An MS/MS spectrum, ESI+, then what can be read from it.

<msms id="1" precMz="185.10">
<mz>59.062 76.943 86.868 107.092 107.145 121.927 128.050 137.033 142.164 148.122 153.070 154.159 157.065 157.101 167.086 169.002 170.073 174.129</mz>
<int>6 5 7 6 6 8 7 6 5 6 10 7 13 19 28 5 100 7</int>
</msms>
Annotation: Unassigned.

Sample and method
Acquired on: LTQ Orbitrap
This injection: material: polyphenol standard compound; run type: standard; extract: 75% methanol with 0.1% formic acid
Title: MSn study of polyphenol standards
MassIVE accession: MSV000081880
